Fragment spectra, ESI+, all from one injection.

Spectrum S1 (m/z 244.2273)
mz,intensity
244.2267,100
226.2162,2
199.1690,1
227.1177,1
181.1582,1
C14H30NO2+; most likely C14H29NO2 as [M+H]+. No structure assigned. (p = 0.82). tR 6.0 min.
Assigned peaks: m/z 244.2267 precursor; m/z 226.2162 C14H28NO+ loss of H2O; m/z 199.1690 C12H23O2+ loss of C2H7N; m/z 181.1582 C12H21O+ loss of C2H9NO

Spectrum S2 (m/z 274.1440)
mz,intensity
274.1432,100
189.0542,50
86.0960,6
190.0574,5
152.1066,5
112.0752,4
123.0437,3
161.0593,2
Tentatively O=C(C=CC=Cc1ccc(O)c(O)c1)N1CCCCC1 (C16H19NO3, [M+H]+). (p = 0.66). tR 6.0 min.
Candidates for C16H19NO3 [M+H]+, with the chance of each: O=C(C=CC=Cc1ccc(O)c(O)c1)N1CCCCC1 0.66; something else 0.34
Assigned peaks: m/z 274.1432 precursor; m/z 189.0542 C11H9O3+ loss of C5H11N; m/z 161.0593 C10H9O2+; m/z 152.1066 C9H14NO+; m/z 123.0437 C7H7O2+; m/z 112.0752 C6H10NO+; m/z 86.0960 C5H12N+

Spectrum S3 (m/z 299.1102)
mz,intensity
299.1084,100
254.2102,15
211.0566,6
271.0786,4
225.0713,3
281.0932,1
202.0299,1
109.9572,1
Composition C12H20NaO7+; not identified further. tR 6.0 min.

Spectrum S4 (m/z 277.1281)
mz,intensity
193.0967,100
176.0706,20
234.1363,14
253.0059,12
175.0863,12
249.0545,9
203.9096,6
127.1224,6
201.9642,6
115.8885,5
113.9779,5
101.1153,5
Best ion formula, uncertain: C12H21O7+. This scan alone may not settle the call. tR 6.0 min.

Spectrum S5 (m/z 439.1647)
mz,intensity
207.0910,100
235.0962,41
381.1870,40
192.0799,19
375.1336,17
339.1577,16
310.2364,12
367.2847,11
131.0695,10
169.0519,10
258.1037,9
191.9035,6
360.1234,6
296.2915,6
[M+H]+ of C22H23ClN6O2; a weak lead is CC(O)CCc1nc(Cl)c(CO)n1Cc1ccc(-c2ccccc2-c2nn[nH]n2)cc1 or something close to it. This scan alone may not settle the call. (p = 0.52). tR 6.1 min.
Candidates for C22H23ClN6O2 [M+H]+, with the chance of each: CC(O)CCc1nc(Cl)c(CO)n1Cc1ccc(-c2ccccc2-c2nn[nH]n2)cc1 0.37; CCCC(O)c1nc(Cl)c(CO)n1Cc1ccc(-c2ccccc2-c2nn[nH]n2)cc1 0.05; something else 0.58
Assigned peaks: m/z 258.1037 C16H17ClN+; m/z 235.0962 C14H11N4+; m/z 207.0910 C14H11N2+; m/z 192.0799 C14H10N+; m/z 169.0519 C8H10ClN2+

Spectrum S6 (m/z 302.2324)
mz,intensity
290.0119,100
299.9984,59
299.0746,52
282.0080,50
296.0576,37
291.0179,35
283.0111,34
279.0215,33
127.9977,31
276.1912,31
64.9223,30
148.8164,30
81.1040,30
Best ion formula, uncertain: C16H32NO4+. This scan alone may not settle the call. tR 6.1 min.

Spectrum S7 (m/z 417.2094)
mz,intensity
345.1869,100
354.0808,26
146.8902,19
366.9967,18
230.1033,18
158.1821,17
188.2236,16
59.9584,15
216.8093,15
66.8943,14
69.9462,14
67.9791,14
Composition C18H34NaO9+; not identified further. This scan alone may not settle the call. tR 6.1 min.

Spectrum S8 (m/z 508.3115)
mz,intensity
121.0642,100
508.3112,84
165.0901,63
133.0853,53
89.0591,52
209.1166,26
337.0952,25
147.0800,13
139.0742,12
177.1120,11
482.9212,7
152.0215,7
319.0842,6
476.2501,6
Likely OCCOCCOCCOCCOCCOCCOCCOCCOCCOc1ccccc1 (C24H42O10, [M+NH4]+). Class: Phenol ethers. (p = 0.73). tR 6.2 min.
Candidates for C24H42O10 [M+NH4]+, with the chance of each: OCCOCCOCCOCCOCCOCCOCCOCCOCCOc1ccccc1 0.73; something else 0.27
Assigned peaks: m/z 508.3112 precursor; m/z 209.1166 C12H17O3+ from *CCOCCOCCOc1ccccc1; m/z 177.1120 C8H17O4+ from *CCOCCOCCOCCO; m/z 165.0901 C10H13O2+ from *CCOCCOc1ccccc1; m/z 147.0800 C10H11O+; m/z 139.0742 C8H11O2+ from *OCCOc1ccccc1; m/z 133.0853 C6H13O3+ from *CCOCCOCCO; m/z 121.0642 C8H9O+ from *CCOc1ccccc1; m/z 89.0591 C4H9O2+ from *CCOCCO

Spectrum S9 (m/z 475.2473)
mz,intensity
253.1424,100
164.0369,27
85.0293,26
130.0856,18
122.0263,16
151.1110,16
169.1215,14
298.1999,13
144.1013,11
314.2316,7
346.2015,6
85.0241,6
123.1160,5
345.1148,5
Low-mass fragments fit 169.1215 C10H17O2+, 151.1110 C10H15O+, 144.1013 C7H14NO2+, 130.0856 C6H12NO2+, 123.1160 C9H15+. tR 6.3 min.

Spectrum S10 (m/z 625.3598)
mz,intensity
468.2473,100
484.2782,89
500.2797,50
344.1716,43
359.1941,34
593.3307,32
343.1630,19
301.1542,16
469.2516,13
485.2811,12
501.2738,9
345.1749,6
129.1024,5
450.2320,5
Best ion formula, uncertain: C34H49N4O7+. (p = 0.50). tR 6.3 min.
Assigned peaks: m/z 593.3307 C33H45N4O6+ loss of CH4O; m/z 501.2738 C31H37N2O4+; m/z 484.2782 C27H38N3O5+; m/z 468.2473 C26H34N3O5+; m/z 359.1941 C20H27N2O4+; m/z 344.1716 C19H24N2O4+•; m/z 343.1630 C19H23N2O4+; m/z 301.1542 C17H21N2O3+; m/z 129.1024 C6H13N2O+

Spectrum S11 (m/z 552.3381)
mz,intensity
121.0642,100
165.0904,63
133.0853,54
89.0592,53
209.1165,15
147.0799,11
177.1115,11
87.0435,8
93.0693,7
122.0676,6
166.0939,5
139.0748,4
Likely OCCOCCOCCOCCOCCOCCOCCOCCOCCOCCOc1ccccc1 (C26H46O11, [M+NH4]+). Class: Phenol ethers. (p = 0.74). tR 6.3 min.
Candidates for C26H46O11 [M+NH4]+, with the chance of each: OCCOCCOCCOCCOCCOCCOCCOCCOCCOCCOc1ccccc1 0.74; something else 0.26
Assigned peaks: m/z 209.1165 C12H17O3+ from *CCOCCOCCOc1ccccc1; m/z 177.1115 C8H17O4+ from *CCOCCOCCOCCO; m/z 165.0904 C10H13O2+ from *CCOCCOc1ccccc1; m/z 147.0799 C10H11O+; m/z 139.0748 C8H11O2+ from *OCCOc1ccccc1; m/z 133.0853 C6H13O3+ from *CCOCCOCCO; m/z 121.0642 C8H9O+ from *CCOc1ccccc1; m/z 93.0693 C7H9+; m/z 89.0592 C4H9O2+ from *CCOCCO; m/z 87.0435 C4H7O2+

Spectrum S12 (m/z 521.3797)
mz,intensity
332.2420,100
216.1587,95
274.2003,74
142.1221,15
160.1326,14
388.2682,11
Ranked ion formulas (unconfirmed): C26H53N2O8+ 0.68. Under C26H53N2O8+: assigned ions: 388.2682 C20H38NO6+, 332.2420 C17H34NO5+, 274.2003 C14H28NO4+, 216.1587 C11H22NO3+, 160.1326 C8H18NO2+, 142.1221 C8H16NO+. tR 6.3 min.

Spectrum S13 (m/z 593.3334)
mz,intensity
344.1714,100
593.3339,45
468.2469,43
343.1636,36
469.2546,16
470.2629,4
C33H45N4O6+; most likely C33H44N4O6 as [M+H]+. No structure assigned. (p = 0.74). tR 6.4 min.
Candidates for C33H44N4O6 [M+H]+, with the chance of each: CCC1=C(C)C(Cc2[nH]c(C=C3N=C(CC4NC(=O)C(C)C4CC)C(C)=C3CCC(=O)O)c(CCC(=O)O)c2C)NC1=O (in silico) 0.19; something else 0.81
Assigned peaks: m/z 593.3339 precursor; m/z 470.2629 C26H36N3O5+; m/z 469.2546 C26H35N3O5+•; m/z 468.2469 C26H34N3O5+; m/z 344.1714 C19H24N2O4+•; m/z 343.1636 C19H23N2O4+

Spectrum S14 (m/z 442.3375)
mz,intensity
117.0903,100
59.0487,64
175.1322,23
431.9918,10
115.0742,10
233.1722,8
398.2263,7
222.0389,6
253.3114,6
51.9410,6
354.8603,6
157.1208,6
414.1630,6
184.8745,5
Likely PPG (7), CC(O)COC(C)COC(C)COC(C)COC(C)COC(C)COC(C)CO or a close isomer (C21H44O8, [M+NH4]+). This scan alone may not settle the call. (p = 0.85). tR 6.4 min.
Candidates for C21H44O8 [M+NH4]+, with the chance of each: PPG (7), CC(O)COC(C)COC(C)COC(C)COC(C)COC(C)COC(C)CO 0.45; CC(O)COCC(C)OCC(C)OCC(C)OCC(C)OCC(C)OCC(C)O 0.05; something else 0.50
Assigned peaks: m/z 175.1322 C9H19O3+; m/z 157.1208 C9H17O2+; m/z 117.0903 C6H13O2+; m/z 115.0742 C6H11O2+; m/z 59.0487 C3H7O+

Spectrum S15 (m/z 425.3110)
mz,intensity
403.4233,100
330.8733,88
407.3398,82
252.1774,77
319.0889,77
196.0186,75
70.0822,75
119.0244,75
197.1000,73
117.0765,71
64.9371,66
Best ion formula, uncertain: C21H45O8+. This scan alone may not settle the call. tR 6.5 min.

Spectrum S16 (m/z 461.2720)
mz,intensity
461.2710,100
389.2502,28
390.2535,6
C21H42NaO9+; most likely C21H42O9 as [M+Na]+. No structure assigned. (p = 0.78). tR 6.5 min.
Candidates for C21H42O9 [M+Na]+, with the chance of each: CC(O)COC(C)COC(C)COC(C)COC(C)COC(C)COCCC(=O)O 0.24; CC(O)COC(C)COC(C)COC(C)COC(C)COC(C)COC(C)C(=O)O (in silico) 0.11; something else 0.65
Assigned peaks: m/z 461.2710 precursor; m/z 389.2502 C18H38NaO7+ loss of C3H4O2

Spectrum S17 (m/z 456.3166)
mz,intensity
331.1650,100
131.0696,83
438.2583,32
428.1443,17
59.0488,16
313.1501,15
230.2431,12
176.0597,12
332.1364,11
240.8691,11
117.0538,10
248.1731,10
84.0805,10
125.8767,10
Composition C21H46NO9+; not identified further. This scan alone may not settle the call. tR 6.5 min.

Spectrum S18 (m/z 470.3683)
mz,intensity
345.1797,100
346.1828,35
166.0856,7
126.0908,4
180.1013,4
Composition C23H52NO8+; not identified further. This scan alone may not settle the call. Much of the strong signal is not assigned to this ion. tR 6.5 min.

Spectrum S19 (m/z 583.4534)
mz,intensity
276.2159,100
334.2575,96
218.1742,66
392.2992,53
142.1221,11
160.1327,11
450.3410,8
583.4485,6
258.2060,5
Ranked ion formulas (unconfirmed): C29H63N2O9+ 0.09. Low-mass fragments fit 160.1327 C8H18NO2+, 142.1221 C8H16NO+. tR 6.5 min.

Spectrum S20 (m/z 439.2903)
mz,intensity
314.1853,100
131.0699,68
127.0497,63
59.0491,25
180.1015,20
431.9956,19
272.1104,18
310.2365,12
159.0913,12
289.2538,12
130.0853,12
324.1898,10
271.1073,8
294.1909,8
Best ion formula, uncertain: C21H43O9+. This ion alone may not settle the call. tR 6.6 min.

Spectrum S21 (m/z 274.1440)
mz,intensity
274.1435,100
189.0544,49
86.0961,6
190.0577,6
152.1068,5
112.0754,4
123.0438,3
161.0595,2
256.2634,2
Tentatively O=C(C=CC=Cc1ccc(O)c(O)c1)N1CCCCC1 (C16H19NO3, [M+H]+). (p = 0.65). tR 6.6 min.
Candidates for C16H19NO3 [M+H]+, with the chance of each: O=C(C=CC=Cc1ccc(O)c(O)c1)N1CCCCC1 0.65; something else 0.35
Assigned peaks: m/z 274.1435 precursor; m/z 189.0544 C11H9O3+ loss of C5H11N; m/z 161.0595 C10H9O2+; m/z 152.1068 C9H14NO+; m/z 123.0438 C7H7O2+; m/z 112.0754 C6H10NO+; m/z 86.0961 C5H12N+

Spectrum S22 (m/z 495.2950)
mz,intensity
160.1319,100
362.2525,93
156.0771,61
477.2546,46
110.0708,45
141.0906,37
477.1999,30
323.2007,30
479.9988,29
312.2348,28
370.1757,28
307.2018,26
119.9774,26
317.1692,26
Low-mass fragments fit 141.0906 C8H13O2+, 110.0708 C5H8N3+. tR 6.6 min.

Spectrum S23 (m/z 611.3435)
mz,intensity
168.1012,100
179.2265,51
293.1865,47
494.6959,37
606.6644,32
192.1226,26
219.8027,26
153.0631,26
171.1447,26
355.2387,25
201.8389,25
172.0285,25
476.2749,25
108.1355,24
Composition C33H47N4O7+; not identified further. This scan alone may not settle the call. tR 6.7 min.

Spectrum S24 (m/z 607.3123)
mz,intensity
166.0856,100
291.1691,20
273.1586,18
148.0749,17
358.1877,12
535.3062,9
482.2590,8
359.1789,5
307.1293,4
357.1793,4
Best ion formula, uncertain: C33H43N4O7+. (p = 0.88). tR 6.7 min.
Assigned peaks: m/z 359.1789 C16H27N2O7+; m/z 358.1877 C20H26N2O4+•; m/z 357.1793 C20H25N2O4+; m/z 291.1691 C16H23N2O3+; m/z 273.1586 C16H21N2O2+; m/z 166.0856 C9H12NO2+; m/z 148.0749 C9H10NO+

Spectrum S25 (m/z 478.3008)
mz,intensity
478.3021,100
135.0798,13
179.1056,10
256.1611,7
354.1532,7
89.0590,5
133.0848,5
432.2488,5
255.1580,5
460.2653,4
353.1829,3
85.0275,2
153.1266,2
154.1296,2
Low-mass fragments fit 153.1266 C10H17O+, 135.0798 C9H11O+, 89.0590 C4H9O2+. tR 6.7 min.

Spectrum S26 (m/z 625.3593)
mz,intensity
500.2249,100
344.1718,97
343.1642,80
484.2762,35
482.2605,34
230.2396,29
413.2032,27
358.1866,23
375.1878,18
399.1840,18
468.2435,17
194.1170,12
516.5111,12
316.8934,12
C34H49N4O7+; most likely C34H48N4O7 as [M+H]+. No structure assigned. This scan alone may not settle the call. (p = 0.90). tR 6.7 min.
Assigned peaks: m/z 500.2249 C25H32N4O7+•; m/z 358.1866 C20H26N2O4+•; m/z 344.1718 C19H24N2O4+•; m/z 343.1642 C19H23N2O4+; m/z 194.1170 C11H16NO2+

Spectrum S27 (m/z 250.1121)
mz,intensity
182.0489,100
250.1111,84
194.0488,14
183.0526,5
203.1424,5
Tentatively N-(3-methylbut-2-enyl)-2-methylsulfanyl-7H-purin-6-amine, CSc1nc(NCC=C(C)C)c2[nH]cnc2n1 (C11H15N5S, [M+H]+). (p = 0.61). tR 6.8 min.
Candidates for C11H15N5S [M+H]+, with the chance of each: N-(3-methylbut-2-enyl)-2-methylsulfanyl-7H-purin-6-amine, CSc1nc(NCC=C(C)C)c2[nH]cnc2n1 0.61; something else 0.39
Assigned peaks: m/z 250.1111 precursor; m/z 194.0488 C7H8N5S+ loss of C4H8; m/z 182.0489 C6H8N5S+ loss of C5H8

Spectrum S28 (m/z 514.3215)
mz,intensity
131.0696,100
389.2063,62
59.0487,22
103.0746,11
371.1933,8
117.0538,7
C23H48NO11+; most likely C23H44O11 as [M+NH4]+. No structure assigned. (p = 0.83). tR 6.8 min.
Assigned peaks: m/z 131.0696 C6H11O3+; m/z 117.0538 C5H9O3+; m/z 103.0746 C5H11O2+; m/z 59.0487 C3H7O+

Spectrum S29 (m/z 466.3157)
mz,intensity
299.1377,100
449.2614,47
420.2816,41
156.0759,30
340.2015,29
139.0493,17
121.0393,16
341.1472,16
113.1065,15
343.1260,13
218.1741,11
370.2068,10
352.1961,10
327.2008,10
Best ion formula, uncertain: C26H44NO6+. This scan alone may not settle the call. tR 6.8 min.

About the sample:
Source given for the study: environmental samples
Acquired on: LTQ Orbitrap Elite
Study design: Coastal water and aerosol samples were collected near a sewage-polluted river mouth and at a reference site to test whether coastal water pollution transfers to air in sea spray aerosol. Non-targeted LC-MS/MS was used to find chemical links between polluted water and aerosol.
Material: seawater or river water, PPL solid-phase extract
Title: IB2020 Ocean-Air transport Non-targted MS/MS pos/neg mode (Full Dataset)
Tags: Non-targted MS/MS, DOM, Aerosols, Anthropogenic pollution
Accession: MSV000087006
